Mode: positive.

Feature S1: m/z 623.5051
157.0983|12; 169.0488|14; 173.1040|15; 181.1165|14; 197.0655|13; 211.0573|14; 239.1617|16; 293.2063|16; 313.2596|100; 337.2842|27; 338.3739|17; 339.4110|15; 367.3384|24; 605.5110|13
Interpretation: Ion formula C41H67O4+; adduct and structure open. A better scan would help confirm this. Some main peaks are unassigned, so the spectrum may be mixed. RT 15.1 min.

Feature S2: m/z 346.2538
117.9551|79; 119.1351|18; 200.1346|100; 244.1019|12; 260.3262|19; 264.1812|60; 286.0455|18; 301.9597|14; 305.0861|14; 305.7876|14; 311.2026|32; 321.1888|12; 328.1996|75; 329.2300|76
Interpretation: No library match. No formula scored well. RT 4.3 min.

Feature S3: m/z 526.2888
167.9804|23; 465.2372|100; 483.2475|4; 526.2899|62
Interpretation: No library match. Candidate ion formulas, none certain: C27H41N3NaO6+ (score 0.08, explains 100%). RT 9.8 min.

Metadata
Sample origin: Homo sapiens
Mass spectrometer: LTQ Orbitrap Velos
Study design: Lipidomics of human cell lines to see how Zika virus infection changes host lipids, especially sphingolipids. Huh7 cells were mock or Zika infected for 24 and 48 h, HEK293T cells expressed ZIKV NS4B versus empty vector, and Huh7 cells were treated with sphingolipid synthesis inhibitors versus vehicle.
Time: 72 h
Method: positive ion mode lipidomics, LC-MS/MS
Dose: 5 uM
Strain: Huh7 cell line
Material: cultured cells (lipid extract)
Title: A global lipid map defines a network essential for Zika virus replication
